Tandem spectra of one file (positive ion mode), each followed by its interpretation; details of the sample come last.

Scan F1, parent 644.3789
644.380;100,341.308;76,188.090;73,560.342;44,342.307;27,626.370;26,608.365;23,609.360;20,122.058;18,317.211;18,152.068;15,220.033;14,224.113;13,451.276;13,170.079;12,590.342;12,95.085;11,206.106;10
Tentative composition C29H59NO12P+. A better scan would help confirm this. It comes off at 483 s.

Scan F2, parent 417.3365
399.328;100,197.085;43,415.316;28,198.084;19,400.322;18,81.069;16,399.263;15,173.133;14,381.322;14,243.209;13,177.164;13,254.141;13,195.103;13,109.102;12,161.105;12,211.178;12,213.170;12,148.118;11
C27H45O3+; most likely C27H44O3 as [M+H]+. No structure assigned. Much of the strong signal is not assigned to this ion. It comes off at 483 s.

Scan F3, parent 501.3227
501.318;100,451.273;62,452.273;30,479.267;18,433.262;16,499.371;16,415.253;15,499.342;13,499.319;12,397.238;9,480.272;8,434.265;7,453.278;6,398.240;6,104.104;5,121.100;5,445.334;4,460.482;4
Tentative composition C30H45O6+. A better scan would help confirm this. Much of the strong signal is not assigned to this ion. It comes off at 483 s.

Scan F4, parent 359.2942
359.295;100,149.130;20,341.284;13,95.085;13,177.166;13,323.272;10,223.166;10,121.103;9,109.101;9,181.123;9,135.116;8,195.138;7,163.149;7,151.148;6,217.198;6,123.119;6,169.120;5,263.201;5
The ion is C24H39O2+. A better scan would help confirm this. It comes off at 484 s.

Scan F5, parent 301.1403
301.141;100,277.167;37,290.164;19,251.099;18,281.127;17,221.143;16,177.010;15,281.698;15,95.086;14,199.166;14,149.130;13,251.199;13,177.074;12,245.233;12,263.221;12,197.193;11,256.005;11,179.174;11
Tentative composition C16H22NaO4+. Another ion of the same compound would help confirm this. Much of the strong signal is not assigned to this ion. It comes off at 484 s.

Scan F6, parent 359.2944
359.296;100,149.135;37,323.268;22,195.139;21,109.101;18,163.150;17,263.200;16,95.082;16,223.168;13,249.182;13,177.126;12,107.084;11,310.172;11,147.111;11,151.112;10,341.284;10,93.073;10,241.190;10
The ion is C24H39O2+. It comes off at 485 s.

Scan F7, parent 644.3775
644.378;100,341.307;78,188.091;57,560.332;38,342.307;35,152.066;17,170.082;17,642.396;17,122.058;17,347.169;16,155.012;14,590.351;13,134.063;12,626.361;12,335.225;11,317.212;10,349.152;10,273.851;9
Tentative composition C29H59NO12P+. A better scan would help confirm this. It comes off at 485 s.
Fragment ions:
- m/z 188.091 C8H14NO4+
- m/z 335.225 C23H29NO+•
- m/z 341.307 C24H39N+•
- m/z 347.169 C16H27O8+
- m/z 349.152 C18H23NO6+•
- m/z 560.332 C28H51NO8P+ (CH8O4 lost)
- m/z 644.378 C29H59NO12P+ (precursor)
Structure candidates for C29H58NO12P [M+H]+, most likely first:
- CCCCCCCCCCCCCCCCCC(=O)OC(CO)COP(=O)(O)OCCNCC1(O)OCC(O)C(O)C1O, p=13%
- CCCCCCCCCCCCCCCCCC(=O)OCC(O)COP(=O)(O)OCCNCC1(O)OCC(O)C(O)C1O, p=13%
- something else, p=74%

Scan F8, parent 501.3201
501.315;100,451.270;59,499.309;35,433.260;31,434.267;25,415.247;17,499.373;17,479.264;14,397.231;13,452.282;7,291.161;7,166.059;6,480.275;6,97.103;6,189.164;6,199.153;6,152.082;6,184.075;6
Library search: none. No formula scored well. It comes off at 486 s.

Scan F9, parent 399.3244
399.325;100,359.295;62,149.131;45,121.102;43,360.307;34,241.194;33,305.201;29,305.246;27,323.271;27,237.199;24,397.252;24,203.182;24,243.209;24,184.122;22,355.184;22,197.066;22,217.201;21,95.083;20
The ion is C27H43O2+. A better scan would help confirm this. Much of the strong signal is not assigned to this ion. It comes off at 486 s.

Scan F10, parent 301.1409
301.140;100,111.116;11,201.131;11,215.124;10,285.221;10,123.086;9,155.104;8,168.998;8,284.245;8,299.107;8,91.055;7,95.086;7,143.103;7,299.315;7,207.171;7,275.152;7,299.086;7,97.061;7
Tentative composition C16H22NaO4+. Another ion of the same compound would help confirm this. It comes off at 486 s.

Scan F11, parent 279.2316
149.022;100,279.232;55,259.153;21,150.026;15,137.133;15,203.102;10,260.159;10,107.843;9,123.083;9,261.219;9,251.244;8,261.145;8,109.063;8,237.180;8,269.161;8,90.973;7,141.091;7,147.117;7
Tentative composition C18H31O2+. Much of the strong signal is not assigned to this ion. It comes off at 487 s.

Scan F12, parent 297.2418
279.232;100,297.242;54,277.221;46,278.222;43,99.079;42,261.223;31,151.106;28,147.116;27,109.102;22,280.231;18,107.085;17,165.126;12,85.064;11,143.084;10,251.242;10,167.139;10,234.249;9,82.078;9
The ion is C18H33O3+. It comes off at 488 s.

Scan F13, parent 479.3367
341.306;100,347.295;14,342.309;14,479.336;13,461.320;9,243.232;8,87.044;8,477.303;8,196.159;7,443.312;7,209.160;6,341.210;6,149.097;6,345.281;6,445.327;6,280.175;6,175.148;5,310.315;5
Tentative composition C28H47O6+. It comes off at 489 s.

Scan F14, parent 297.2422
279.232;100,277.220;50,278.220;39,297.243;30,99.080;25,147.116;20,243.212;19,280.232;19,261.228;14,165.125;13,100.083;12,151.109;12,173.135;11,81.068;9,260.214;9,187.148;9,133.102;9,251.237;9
The ion is C18H33O3+. It comes off at 489 s.

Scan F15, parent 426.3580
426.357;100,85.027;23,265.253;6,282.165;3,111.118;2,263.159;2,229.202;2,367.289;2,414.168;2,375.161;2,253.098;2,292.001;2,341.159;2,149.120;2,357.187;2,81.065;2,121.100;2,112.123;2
Tentative composition C25H48NO4+. It comes off at 490 s.

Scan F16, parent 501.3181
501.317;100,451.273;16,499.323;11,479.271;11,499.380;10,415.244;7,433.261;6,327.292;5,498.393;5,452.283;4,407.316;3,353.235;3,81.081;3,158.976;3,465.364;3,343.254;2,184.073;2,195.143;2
Tentative composition C28H46NaO6+. Another ion of the same compound would help confirm this. It comes off at 490 s.

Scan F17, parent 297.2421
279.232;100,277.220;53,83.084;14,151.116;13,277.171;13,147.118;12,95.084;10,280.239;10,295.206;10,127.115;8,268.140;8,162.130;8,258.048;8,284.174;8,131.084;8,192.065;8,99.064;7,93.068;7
The ion is C18H33O3+. It comes off at 491 s.

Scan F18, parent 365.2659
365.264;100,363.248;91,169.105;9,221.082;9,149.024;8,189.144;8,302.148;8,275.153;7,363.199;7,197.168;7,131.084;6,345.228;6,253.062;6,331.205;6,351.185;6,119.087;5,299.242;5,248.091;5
The ion is C20H38NaO4+. Another ion of the same compound would help confirm this. It comes off at 491 s.

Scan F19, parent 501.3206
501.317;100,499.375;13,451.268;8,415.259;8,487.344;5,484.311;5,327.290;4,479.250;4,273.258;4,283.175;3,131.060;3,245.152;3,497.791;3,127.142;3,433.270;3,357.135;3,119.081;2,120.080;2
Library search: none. No formula scored well. By mass alone: 119.081 C4H11N2O2+. It comes off at 492 s.

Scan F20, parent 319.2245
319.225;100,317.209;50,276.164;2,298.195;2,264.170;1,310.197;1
The ion is C18H32NaO3+. Another ion of the same compound would help confirm this. It comes off at 492 s.

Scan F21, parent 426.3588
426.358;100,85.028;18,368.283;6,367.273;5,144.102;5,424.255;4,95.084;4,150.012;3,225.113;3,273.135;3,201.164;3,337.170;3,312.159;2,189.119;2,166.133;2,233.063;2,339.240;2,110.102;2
The ion is C25H48NO4+. A better scan would help confirm this. It comes off at 493 s.

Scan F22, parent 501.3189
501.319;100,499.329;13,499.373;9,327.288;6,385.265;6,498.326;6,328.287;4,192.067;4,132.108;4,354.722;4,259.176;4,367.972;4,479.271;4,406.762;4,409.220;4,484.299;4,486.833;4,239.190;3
Tentative composition C30H45O6+. A better scan would help confirm this. It comes off at 493 s.

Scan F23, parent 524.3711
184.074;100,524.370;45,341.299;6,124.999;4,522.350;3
The ion is C26H55NO7P+. A better scan would help confirm this. It comes off at 494 s.
Fragment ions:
- m/z 184.074 C5H15NO4P+
- m/z 524.370 C26H55NO7P+ (precursor)

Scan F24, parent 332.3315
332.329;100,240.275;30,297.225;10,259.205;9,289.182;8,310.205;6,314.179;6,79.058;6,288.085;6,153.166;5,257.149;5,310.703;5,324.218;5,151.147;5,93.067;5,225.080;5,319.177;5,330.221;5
Tentative composition C23H42N+. A better scan would help confirm this. It comes off at 494 s.

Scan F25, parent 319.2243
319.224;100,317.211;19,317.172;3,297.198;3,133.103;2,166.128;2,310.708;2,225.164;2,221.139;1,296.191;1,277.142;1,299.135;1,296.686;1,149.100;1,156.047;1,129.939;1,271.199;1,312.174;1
The ion is C18H32NaO3+. Another ion of the same compound would help confirm this. It comes off at 495 s.

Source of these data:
Organism or sample type: Mus musculus
MS platform: maXis
Extract: ethanol-water (9:1)
Method: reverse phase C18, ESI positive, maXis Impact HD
Material: feces
Strain: C57Bl/6
Time: 11 months
Antibiotics: none
Treatment: high-fat diet
Health: HCC
Data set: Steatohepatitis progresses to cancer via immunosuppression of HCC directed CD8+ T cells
